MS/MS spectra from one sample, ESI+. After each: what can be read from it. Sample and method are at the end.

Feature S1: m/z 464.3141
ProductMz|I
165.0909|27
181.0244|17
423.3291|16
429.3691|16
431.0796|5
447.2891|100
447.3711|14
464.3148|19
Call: Losses from the precursor: NH3 to 447.2891. Formula candidates: C25H42N3O5+ (56% of fragment height). RT 3.8 min.

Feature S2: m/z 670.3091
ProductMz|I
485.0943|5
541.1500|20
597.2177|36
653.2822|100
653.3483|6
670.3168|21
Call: Losses from the precursor: NH3 to 653.2822. Formula candidates: C36H43F3N3O6+ (87% of fragment height); C36H45N3NaO8+ (87% of fragment height). RT 3.8 min.

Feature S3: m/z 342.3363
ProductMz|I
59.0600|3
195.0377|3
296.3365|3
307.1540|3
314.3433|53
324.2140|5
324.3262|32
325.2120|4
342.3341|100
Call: Tentative composition C21H44NO2+. This scan alone may not settle the call. (p = 0.90). RT 4.0 min.
Annotated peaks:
- 342.3341 = C21H44NO2+ precursor
- 324.3262 = C21H42NO+ (H2O lost)
- 314.3433 = C20H44NO+ (CO lost)

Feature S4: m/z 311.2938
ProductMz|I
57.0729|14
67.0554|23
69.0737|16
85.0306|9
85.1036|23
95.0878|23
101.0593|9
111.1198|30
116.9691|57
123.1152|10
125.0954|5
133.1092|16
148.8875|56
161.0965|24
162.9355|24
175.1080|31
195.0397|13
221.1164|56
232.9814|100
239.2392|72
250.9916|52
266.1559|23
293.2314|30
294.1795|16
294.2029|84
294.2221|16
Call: Tentative composition C20H39O2+. This scan alone may not settle the call. RT 4.0 min.

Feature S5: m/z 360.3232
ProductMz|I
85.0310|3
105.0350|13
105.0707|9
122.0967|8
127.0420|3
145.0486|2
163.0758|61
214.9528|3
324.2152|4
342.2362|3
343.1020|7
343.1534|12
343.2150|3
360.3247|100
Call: Ion formula C24H42NO+; adduct and structure open. RT 4.0 min.

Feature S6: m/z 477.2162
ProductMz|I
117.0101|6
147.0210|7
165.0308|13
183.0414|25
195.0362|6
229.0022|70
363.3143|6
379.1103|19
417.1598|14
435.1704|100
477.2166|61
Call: Tentative composition C22H39O7P2+. Likely class: Benzene and substituted derivatives. (p = 0.74). RT 4.1 min.
Annotated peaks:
- 477.2166 = C22H39O7P2+ precursor
- 435.1704 = C19H33O7P2+ (C3H6 lost)
- 417.1598 = C19H31O6P2+ (C3H8O lost)
- 379.1103 = C15H25O7P2+ (C7H14 lost)
- 229.0022 = C5H11O6P2+
- 165.0308 = C5H10O4P+
- 147.0210 = C5H8O3P+

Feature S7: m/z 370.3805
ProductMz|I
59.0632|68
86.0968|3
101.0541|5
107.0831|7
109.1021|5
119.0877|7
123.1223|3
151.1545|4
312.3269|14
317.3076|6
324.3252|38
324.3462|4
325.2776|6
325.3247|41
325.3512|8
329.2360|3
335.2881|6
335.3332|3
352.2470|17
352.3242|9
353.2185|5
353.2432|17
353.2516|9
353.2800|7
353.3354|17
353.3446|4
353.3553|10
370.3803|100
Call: Losses from the precursor: NH3 to 353.3553, C2H7N to 325.3247. Low-mass fragments fit 109.1021 C8H13+. RT 4.1 min.

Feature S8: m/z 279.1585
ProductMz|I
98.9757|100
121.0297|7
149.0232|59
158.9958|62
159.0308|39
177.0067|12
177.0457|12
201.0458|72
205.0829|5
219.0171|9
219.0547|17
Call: Tentative composition C16H23O4+. Possibly formed in the source. Much of the strong signal is not assigned to this ion. RT 4.2 min.

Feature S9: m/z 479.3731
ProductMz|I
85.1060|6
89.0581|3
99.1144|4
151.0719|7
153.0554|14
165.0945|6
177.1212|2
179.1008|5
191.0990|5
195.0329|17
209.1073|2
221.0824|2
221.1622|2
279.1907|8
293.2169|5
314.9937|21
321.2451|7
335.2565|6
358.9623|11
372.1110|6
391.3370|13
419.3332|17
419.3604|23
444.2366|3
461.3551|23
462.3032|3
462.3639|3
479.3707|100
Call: Tentative composition C29H51O5+. RT 4.3 min.

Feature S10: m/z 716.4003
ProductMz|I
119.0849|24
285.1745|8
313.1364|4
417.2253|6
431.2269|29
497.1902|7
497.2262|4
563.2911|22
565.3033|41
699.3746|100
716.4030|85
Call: Losses from the precursor: NH3 to 699.3746. RT 4.3 min.

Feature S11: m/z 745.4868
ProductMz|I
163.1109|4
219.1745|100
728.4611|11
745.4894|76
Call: Tentatively CC(C)(C)c1cc(Cn2c(=O)n(Cc3cc(C(C)(C)C)c(O)c(C(C)(C)C)c3)c(=O)n(Cc3cc(C(C)(C)C)c(O)c(C(C)(C)C)c3)c2=O)ccc1O (C44H61N3O6, [M+NH4]+). Likely class: Benzene and substituted derivatives. (p = 0.67). RT 4.3 min.
Ranked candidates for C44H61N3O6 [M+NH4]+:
- CC(C)(C)c1cc(Cn2c(=O)n(Cc3cc(C(C)(C)C)c(O)c(C(C)(C)C)c3)c(=O)n(Cc3cc(C(C)(C)C)c(O)c(C(C)(C)C)c3)c2=O)ccc1O 0.67
- something else 0.33
Annotated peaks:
- 745.4894 = C44H65N4O6+ precursor
- 728.4611 = C44H62N3O6+ (NH3 lost)
- 219.1745 = C15H23O+

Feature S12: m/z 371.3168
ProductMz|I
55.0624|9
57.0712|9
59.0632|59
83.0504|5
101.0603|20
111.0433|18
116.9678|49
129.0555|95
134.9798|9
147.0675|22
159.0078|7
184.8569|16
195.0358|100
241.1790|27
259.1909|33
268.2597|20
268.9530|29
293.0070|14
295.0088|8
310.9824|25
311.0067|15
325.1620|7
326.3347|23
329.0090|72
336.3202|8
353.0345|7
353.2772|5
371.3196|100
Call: Ion formula C22H43O4+; adduct and structure open. This scan alone may not settle the call. RT 4.3 min.

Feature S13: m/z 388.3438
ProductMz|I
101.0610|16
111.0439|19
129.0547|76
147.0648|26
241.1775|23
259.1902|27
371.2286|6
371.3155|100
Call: Likely Di(2-ethylhexyl) adipate, CCCCC(CC)COC(=O)CCCCC(=O)OCC(CC)CCCC (C22H42O4, [M+NH4]+). Likely class: Fatty Acyls. (p = 0.85). RT 4.3 min.
Ranked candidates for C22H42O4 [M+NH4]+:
- Di(2-ethylhexyl) adipate, CCCCC(CC)COC(=O)CCCCC(=O)OCC(CC)CCCC 0.85
- Dioctyl adipate, CCCCCCCCOC(=O)CCCCC(=O)OCCCCCCCC 0.07
- something else 0.08
Annotated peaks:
- 371.3155 = C22H43O4+ (NH3 lost)
- 259.1902 = C14H27O4+ from *OC(=O)CCCCC(=O)OCC(CC)CCCC
- 147.0648 = C6H11O4+
- 129.0547 = C6H9O3+
- 111.0439 = C6H7O2+
- 101.0610 = C5H9O2+

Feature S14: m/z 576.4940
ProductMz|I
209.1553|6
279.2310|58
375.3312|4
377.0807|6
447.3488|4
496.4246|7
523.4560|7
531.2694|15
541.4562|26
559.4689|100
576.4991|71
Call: Ion formula C36H66NO4+; adduct and structure open. This scan alone may not settle the call. (p = 0.92). RT 4.3 min.
Annotated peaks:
- 576.4991 = C36H66NO4+ precursor
- 559.4689 = C36H63O4+ (NH3 lost)
- 523.4560 = C36H59O2+ (2 H2O + NH3 lost)
- 447.3488 = C28H47O4+
- 279.2310 = C18H31O2+
- 209.1553 = C13H21O2+

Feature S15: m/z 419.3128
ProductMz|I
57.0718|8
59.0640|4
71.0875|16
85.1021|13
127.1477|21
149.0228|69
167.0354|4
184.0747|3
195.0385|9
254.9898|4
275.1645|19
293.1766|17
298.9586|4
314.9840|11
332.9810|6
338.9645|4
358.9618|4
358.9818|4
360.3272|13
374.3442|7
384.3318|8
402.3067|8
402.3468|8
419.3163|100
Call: Ion C26H43O4+, likely [M+H]+ of C26H42O4; structure open. Likely class: Benzene and substituted derivatives. This scan alone may not settle the call. (p = 0.89). RT 4.5 min.
Ranked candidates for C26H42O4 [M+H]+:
- Diisononyl phthalate, CC(C)CCCCCCOC(=O)c1ccccc1C(=O)OCCCCCCC(C)C 0.10
- Bis(3,5,5-trimethylhexyl) phthalate, CC(CCOC(=O)c1ccccc1C(=O)OCCC(C)CC(C)(C)C)CC(C)(C)C 0.07
- bis(4,6-dimethylheptyl) benzene-1,2-dicarboxylate, CC(C)CC(C)CCCOC(=O)c1ccccc1C(=O)OCCCC(C)CC(C)C 0.06
- bis(4,5,5-trimethylhexyl) benzene-1,2-dicarboxylate, CC(CCCOC(=O)c1ccccc1C(=O)OCCCC(C)C(C)(C)C)C(C)(C)C 0.04
- something else 0.73
Annotated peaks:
- 419.3163 = C26H43O4+ precursor
- 293.1766 = C17H25O4+
- 275.1645 = C17H23O3+
- 167.0354 = C8H7O4+
- 149.0228 = C8H5O3+
- 127.1477 = C9H19+
- 85.1021 = C6H13+

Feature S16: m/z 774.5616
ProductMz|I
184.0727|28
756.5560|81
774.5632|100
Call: Probably PC 34:2;O, C42H80NO9P, as [M+H]+. (p = 0.73). RT 4.5 min.
Annotated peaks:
- 774.5632 = C42H81NO9P+ precursor
- 756.5560 = C42H79NO8P+ (H2O lost)
- 184.0727 = C5H15NO4P+

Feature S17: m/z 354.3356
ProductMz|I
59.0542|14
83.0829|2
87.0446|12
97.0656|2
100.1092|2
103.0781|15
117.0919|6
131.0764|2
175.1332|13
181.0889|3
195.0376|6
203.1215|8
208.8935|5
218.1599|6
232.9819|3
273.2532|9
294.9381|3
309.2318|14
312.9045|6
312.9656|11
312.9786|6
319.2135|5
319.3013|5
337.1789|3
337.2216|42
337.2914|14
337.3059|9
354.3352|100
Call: Tentative composition C22H44NO2+. This scan alone may not settle the call. RT 4.5 min.

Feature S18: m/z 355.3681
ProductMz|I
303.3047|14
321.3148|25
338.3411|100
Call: Tentative composition C22H47N2O+. (p = 0.81). RT 4.6 min.
Annotated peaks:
- 338.3411 = C22H44NO+ (NH3 lost)

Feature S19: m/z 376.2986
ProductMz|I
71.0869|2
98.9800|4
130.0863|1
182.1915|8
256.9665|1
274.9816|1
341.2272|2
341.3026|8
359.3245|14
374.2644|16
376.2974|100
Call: Tentative composition C22H43KNO+. Another ion of the same compound would help confirm this. RT 4.6 min.

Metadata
Species: Homo sapiens
Study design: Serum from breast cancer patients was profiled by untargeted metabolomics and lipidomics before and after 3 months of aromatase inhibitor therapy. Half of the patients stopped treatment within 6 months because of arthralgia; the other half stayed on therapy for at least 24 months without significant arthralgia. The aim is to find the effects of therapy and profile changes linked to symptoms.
Material: serum
Clinical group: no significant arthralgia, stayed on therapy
Method: positive mode
Treatment: aromatase inhibitor therapy
Time: 3 months
Title: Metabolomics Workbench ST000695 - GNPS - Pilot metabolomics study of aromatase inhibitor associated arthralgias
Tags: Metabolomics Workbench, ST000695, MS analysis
